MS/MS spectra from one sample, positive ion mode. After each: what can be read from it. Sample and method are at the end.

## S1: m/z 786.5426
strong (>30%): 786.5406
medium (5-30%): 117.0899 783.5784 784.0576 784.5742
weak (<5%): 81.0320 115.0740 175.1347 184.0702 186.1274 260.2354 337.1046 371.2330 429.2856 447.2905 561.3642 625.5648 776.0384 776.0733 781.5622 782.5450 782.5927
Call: Best ion formula, uncertain: C46H77NO7P+. A better scan would help confirm this. It comes off at 8.5 min.

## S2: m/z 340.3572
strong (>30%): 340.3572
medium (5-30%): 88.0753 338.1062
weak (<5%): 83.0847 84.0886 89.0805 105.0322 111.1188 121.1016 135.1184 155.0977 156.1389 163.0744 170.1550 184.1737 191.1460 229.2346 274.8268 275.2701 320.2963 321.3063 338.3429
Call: Best ion formula, uncertain: C22H46NO+. It comes off at 8.5 min.

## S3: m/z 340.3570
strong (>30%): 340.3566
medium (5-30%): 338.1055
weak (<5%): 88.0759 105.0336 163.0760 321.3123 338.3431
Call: Best ion formula, uncertain: C22H46NO+. It comes off at 8.6 min.

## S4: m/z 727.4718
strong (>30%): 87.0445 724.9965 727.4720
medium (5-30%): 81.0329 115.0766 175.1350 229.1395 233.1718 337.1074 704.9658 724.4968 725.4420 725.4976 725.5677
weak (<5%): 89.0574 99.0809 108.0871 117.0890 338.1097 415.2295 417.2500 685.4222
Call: Neutral losses: C3H6 to 685.4222. Small ions: 99.0809 C6H11O+, 87.0445 C4H7O2+. No confident formula. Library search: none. It comes off at 8.6 min.

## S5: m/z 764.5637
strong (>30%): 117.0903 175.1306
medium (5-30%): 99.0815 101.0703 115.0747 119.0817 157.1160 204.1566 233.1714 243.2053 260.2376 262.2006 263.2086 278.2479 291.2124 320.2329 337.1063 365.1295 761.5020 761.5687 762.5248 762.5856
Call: Best ion formula, uncertain: C44H79NO7P+. A better scan would help confirm this. It comes off at 8.6 min.

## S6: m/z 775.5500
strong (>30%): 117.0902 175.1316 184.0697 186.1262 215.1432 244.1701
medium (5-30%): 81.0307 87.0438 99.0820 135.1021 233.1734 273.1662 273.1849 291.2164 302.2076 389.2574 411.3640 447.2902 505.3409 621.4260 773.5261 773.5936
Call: Small ions: 135.1021 C6H15O3+, 87.0438 C4H7O2+. No confident formula. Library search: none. It comes off at 8.6 min.

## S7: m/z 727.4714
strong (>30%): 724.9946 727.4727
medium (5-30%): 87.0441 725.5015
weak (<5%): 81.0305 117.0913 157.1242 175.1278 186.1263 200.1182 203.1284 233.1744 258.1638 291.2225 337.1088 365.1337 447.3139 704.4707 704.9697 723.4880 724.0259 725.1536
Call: Small ions: 117.0913 C6H13O2+, 87.0441 C4H7O2+. No confident formula. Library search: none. It comes off at 8.6 min.

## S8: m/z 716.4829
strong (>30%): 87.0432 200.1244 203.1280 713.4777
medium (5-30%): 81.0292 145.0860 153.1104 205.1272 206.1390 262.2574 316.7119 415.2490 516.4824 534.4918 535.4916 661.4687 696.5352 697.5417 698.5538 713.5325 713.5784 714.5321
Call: Small ions: 145.0860 C7H13O3+, 87.0432 C4H7O2+. No confident formula. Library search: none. It comes off at 8.6 min.

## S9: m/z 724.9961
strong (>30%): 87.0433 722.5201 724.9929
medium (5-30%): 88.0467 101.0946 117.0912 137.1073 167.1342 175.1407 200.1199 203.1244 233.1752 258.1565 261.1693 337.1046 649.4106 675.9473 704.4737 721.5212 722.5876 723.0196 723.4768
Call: Small ions: 137.1073 C8H13N2+, 117.0912 C6H13O2+, 87.0433 C4H7O2+. No confident formula. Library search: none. It comes off at 8.6 min.

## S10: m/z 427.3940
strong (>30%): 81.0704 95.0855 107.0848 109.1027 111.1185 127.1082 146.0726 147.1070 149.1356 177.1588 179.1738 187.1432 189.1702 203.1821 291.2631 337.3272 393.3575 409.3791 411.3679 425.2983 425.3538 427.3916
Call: Best ion formula, uncertain: C30H51O+. It comes off at 8.6 min.

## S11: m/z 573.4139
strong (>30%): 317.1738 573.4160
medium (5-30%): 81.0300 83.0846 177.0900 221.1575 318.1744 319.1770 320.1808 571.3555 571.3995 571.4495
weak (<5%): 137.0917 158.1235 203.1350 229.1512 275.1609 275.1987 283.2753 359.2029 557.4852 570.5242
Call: Best ion formula, uncertain: C35H57O6+. (p = 0.82). It comes off at 8.7 min.
Assigned peaks: 83.0846 C6H11+; 177.0900 C11H13O2+; 275.1987 C18H27O2+; 317.1738 C19H25O4+; 573.4160 C35H57O6+ (precursor)

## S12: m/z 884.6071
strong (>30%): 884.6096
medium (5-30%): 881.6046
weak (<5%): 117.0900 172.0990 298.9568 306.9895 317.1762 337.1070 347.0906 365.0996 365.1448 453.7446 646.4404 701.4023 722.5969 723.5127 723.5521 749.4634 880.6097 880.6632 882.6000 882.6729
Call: The ion is C46H87NNaO13+. A better scan would help confirm this. It comes off at 8.7 min.

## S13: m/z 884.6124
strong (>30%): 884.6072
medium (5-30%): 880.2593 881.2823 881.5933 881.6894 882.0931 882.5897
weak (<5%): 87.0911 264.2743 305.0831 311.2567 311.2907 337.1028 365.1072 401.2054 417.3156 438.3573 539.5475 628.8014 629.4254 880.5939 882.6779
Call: Best ion formula, uncertain: C46H87NNaO13+. A better scan would help confirm this. It comes off at 8.7 min.

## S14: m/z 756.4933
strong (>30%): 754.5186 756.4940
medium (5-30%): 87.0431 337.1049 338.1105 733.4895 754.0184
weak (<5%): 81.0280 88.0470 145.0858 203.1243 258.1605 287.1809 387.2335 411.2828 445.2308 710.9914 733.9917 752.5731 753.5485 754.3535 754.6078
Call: Small ions: 145.0858 C7H13O3+, 87.0431 C4H7O2+. No confident formula. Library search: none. It comes off at 8.7 min.

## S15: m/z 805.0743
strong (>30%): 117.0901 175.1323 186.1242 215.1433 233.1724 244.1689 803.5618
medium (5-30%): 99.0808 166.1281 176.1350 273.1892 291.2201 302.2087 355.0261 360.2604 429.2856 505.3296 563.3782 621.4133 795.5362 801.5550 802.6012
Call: Small ions: 99.0808 C6H11O+. No confident formula. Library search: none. It comes off at 8.7 min.

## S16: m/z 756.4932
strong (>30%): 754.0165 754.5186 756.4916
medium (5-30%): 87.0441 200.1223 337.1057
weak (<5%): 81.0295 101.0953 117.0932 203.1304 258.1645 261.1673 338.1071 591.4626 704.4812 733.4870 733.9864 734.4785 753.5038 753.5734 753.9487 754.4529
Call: Best ion formula, uncertain: C40H70NO12+. A better scan would help confirm this. It comes off at 8.7 min.

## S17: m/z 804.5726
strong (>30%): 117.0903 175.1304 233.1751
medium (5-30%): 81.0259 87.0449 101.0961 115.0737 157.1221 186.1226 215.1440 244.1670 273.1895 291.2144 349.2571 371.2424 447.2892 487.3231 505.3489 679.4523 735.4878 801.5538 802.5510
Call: Small ions: 157.1221 C9H17O2+, 101.0961 C6H13O+. No confident formula. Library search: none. It comes off at 8.7 min.

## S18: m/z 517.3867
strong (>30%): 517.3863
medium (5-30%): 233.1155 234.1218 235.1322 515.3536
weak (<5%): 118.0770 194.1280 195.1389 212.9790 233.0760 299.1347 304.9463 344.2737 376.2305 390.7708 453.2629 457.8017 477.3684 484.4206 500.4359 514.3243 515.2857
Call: Ion C30H54NaO5+, likely [M+Na]+ of C30H54O5; structure open. A better scan would help confirm this. (p = 0.81). It comes off at 8.8 min.
Assigned peaks: 235.1322 C14H19O3+; 517.3863 C30H54NaO5+ (precursor)

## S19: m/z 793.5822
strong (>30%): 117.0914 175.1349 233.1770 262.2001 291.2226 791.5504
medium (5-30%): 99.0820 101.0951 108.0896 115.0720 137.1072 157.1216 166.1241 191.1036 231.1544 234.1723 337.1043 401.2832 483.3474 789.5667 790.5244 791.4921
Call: Small ions: 137.1072 C8H13N2+, 117.0914 C6H13O2+. No confident formula. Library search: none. It comes off at 8.8 min.

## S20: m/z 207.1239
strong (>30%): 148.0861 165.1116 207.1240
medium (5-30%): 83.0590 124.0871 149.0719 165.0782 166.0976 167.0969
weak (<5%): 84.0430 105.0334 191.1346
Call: Best ion formula, uncertain: C10H15N4O+. A better scan would help confirm this. It comes off at 8.8 min.

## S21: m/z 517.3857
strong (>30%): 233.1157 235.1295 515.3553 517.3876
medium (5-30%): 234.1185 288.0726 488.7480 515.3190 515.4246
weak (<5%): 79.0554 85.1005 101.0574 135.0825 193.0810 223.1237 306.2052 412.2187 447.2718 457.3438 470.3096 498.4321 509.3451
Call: Ion C30H54NaO5+, likely [M+Na]+ of C30H54O5; structure open. A better scan would help confirm this. (p = 0.82). It comes off at 8.8 min.
Assigned peaks: 85.1005 C6H13+; 233.1157 C14H17O3+; 235.1295 C12H20NaO3+; 517.3876 C30H54NaO5+ (precursor)

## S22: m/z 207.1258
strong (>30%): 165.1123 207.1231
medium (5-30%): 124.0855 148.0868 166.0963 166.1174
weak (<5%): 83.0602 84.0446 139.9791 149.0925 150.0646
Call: Small ions: 83.0602 C4H7N2+. No confident formula. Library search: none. It comes off at 8.8 min.

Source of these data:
Organism: Homo sapiens
Instrument: maXis
Study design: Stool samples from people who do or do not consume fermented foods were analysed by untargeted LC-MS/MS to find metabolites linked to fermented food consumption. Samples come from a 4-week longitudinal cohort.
Sample metadata: material: feces
Dataset: Danone fermentation study
Keywords: fecal, fermentation, fermented foods
